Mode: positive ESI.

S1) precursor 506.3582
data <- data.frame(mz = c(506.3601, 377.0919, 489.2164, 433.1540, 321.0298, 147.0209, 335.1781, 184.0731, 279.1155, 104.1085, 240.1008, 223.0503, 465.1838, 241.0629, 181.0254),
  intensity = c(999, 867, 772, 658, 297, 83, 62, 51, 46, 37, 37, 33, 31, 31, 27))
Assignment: Ion formula probably C26H53NO6P+. Much of the strong signal is not assigned to this ion. Eluted at 2.1 min.

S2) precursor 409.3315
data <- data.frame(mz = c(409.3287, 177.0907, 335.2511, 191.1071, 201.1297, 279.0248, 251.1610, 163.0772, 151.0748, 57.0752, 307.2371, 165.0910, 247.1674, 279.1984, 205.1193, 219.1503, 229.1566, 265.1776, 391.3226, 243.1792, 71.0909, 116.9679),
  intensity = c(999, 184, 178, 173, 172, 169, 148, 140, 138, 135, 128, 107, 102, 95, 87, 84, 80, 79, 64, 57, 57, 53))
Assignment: Neutral losses: H2O to 391.3226. Eluted at 2.0 min.

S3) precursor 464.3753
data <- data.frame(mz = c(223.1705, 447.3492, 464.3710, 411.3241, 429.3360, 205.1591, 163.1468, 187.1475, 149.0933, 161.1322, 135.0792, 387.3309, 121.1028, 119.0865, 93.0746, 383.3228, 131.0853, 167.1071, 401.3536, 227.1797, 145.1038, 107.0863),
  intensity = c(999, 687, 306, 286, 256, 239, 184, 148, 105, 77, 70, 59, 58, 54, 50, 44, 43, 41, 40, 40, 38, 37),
  assignment = c("C14H23O2+", "C28H47O4+ loss of NH3", "C28H50NO4+ (precursor)", "C28H43O2+ loss of 2 H2O + NH3", "C28H45O3+ loss of H2O + NH3", "C14H21O+", NA, "C14H19+", NA, "C12H17+", NA, NA, NA, "C9H11+", NA, NA, "C10H11+", "C10H15O2+", NA, NA, NA, NA))
Assignment: C28H50NO4+; most likely C28H46O4 as [M+NH4]+. No structure assigned. Confidence 0.77. Eluted at 1.7 min.

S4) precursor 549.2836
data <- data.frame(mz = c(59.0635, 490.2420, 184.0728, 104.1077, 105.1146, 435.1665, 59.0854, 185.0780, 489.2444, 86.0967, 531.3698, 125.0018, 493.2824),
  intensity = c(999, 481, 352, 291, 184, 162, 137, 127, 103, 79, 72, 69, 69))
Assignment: Fragments with one fitting formula: 104.1077 C5H14NO+, 86.0967 C5H12N+, 59.0854 C4H11+. Eluted at 2.0 min.

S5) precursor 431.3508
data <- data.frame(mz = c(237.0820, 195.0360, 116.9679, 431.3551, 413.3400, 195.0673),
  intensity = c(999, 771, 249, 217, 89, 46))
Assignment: Ion formula probably C28H47O3+. This scan alone may not settle the call. Much of the strong signal is not assigned to this ion. Eluted at 2.2 min.

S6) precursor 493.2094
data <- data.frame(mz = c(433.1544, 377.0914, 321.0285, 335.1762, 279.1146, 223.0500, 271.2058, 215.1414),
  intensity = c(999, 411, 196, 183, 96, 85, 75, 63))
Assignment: Ranked ion formulas (unconfirmed): C29H30N2NaO4+, score 0.12. Eluted at 2.1 min.

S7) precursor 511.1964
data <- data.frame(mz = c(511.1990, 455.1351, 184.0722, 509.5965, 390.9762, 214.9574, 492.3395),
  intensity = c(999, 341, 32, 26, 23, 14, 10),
  assignment = c("C23H38NaO7P2+ (precursor)", "C19H30NaO7P2+ loss of C4H8", NA, NA, NA, NA, NA))
Assignment: Ion formula probably C23H38NaO7P2+. This ion alone may not settle the call. Confidence 0.66. Eluted at 2.1 min.

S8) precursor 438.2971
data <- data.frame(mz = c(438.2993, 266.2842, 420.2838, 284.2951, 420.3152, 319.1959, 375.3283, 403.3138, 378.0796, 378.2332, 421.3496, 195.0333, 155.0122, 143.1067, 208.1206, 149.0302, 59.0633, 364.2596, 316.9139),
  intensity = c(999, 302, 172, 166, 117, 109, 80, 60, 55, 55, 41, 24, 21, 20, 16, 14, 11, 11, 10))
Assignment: Ion formula probably C21H45NO6P+. This scan alone may not settle the call. Eluted at 2.1 min.

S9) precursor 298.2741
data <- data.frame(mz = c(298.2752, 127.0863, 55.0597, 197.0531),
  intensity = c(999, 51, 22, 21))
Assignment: The ion is C18H36NO2+. Eluted at 1.9 min.

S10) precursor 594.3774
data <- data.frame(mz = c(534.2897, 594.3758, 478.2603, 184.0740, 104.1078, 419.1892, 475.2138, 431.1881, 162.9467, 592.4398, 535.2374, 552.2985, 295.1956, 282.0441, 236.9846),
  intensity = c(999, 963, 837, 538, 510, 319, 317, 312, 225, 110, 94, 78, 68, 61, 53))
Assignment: The ion is C29H57NO9P+. Eluted at 1.7 min.

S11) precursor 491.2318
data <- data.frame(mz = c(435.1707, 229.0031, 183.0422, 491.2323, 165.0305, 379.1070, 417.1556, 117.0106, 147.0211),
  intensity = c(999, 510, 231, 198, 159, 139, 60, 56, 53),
  assignment = c("C19H33O7P2+ loss of C4H8", "C5H11O6P2+", NA, "C23H41O7P2+ (precursor)", "C5H10O4P+", "C15H25O7P2+", NA, NA, "C5H8O3P+"))
Assignment: Ion formula probably C23H41O7P2+. Likely class: Benzene and substituted derivatives. Confidence 0.59. Eluted at 1.8 min.

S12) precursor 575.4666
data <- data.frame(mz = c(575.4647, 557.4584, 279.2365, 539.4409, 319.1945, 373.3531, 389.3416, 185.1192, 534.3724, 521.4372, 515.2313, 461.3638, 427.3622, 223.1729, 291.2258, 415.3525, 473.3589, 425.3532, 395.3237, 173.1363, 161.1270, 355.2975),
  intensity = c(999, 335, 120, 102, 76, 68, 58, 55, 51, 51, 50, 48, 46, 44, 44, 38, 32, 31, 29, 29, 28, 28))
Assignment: Ion formula probably C36H63O5+. Eluted at 1.9 min.

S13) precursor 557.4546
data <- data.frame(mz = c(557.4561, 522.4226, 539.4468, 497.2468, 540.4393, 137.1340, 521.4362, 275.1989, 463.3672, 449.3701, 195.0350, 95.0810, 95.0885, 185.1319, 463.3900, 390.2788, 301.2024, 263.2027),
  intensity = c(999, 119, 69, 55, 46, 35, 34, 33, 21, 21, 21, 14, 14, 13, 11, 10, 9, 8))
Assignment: Ion formula probably C36H61O4+. This scan alone may not settle the call. Eluted at 1.9 min.

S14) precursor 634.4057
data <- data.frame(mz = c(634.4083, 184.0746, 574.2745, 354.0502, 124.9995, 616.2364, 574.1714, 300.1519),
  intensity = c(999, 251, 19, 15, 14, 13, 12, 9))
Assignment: Ion formula probably C32H61NO9P+. This scan alone may not settle the call. Eluted at 1.9 min.

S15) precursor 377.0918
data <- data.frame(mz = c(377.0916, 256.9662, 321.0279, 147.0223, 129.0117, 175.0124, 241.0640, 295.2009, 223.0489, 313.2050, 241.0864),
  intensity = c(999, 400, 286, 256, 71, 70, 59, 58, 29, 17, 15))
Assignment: Reads as iron adduct ion (FeC17H23NO5+). This scan alone may not settle the call. Confidence 0.75. Eluted at 2.2 min.

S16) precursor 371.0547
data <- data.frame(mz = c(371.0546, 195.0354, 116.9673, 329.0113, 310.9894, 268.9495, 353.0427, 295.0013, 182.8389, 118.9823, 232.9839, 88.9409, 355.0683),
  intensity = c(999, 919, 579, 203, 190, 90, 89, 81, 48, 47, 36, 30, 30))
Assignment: Reads as metal adduct ion. Confidence 0.78. Eluted at 2.2 min.

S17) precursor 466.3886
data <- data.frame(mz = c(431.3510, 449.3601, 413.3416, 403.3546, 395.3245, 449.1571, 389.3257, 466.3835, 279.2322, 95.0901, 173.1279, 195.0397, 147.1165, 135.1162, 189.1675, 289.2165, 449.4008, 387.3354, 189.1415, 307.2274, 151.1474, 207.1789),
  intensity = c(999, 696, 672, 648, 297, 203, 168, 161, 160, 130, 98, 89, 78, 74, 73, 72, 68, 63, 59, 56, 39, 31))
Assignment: Ion formula probably C28H52NO4+. This ion alone may not settle the call. Eluted at 2.2 min.

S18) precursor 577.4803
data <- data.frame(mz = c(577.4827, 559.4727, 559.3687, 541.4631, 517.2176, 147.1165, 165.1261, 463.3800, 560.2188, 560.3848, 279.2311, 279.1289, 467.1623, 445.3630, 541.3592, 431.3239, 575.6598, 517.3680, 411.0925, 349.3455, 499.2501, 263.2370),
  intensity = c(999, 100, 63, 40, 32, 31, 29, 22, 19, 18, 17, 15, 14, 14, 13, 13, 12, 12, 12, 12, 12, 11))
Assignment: Neutral losses: H2O to 559.4727. Fragments with one fitting formula: 147.1165 C11H15+. Eluted at 1.9 min.

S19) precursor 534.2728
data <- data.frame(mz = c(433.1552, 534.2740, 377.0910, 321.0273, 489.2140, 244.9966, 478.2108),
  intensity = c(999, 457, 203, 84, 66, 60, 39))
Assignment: Ranked ion formulas (unconfirmed): C25H44NO9S+, score 0.32. Eluted at 2.2 min.

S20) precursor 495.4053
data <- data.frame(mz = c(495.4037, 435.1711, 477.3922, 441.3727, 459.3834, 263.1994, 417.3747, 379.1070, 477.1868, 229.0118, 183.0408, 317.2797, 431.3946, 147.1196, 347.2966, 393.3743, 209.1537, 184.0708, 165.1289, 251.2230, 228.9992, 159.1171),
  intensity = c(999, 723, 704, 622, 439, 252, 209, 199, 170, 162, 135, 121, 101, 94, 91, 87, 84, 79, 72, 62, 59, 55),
  assignment = c("C30H55O5+ (precursor)", NA, "C30H53O4+ loss of H2O", "C30H49O2+ loss of 3 H2O", "C30H51O3+ loss of 2 H2O", NA, "C28H49O2+ loss of C2H6O3", NA, NA, NA, NA, NA, NA, NA, NA, "C26H49O2+", "C13H21O2+", NA, NA, NA, NA, "C12H15+"))
Assignment: Ion formula probably C30H55O5+. This scan alone may not settle the call. Confidence 0.80. Eluted at 1.9 min.

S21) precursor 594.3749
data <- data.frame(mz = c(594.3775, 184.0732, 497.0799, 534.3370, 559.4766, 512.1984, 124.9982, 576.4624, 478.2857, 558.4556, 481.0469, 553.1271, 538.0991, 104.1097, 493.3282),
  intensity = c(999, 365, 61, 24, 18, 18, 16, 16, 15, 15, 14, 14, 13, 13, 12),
  assignment = c("C29H57NO9P+ (precursor)", "C5H15NO4P+", NA, NA, NA, NA, NA, NA, NA, NA, NA, NA, NA, NA, NA))
Assignment: C29H57NO9P+; most likely C29H56NO9P as [M+H]+. No structure assigned. Confidence 0.75. Eluted at 2.1 min.

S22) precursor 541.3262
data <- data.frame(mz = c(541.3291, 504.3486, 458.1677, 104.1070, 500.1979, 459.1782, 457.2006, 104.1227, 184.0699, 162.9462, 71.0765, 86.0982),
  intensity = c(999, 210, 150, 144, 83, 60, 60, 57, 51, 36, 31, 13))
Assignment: Ion formula probably C27H51NaO7P+. This ion alone may not settle the call. Eluted at 1.8 min.

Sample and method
Study organism: Homo sapiens/Rattus norvegicus
Method: QTOF positive mode
Title: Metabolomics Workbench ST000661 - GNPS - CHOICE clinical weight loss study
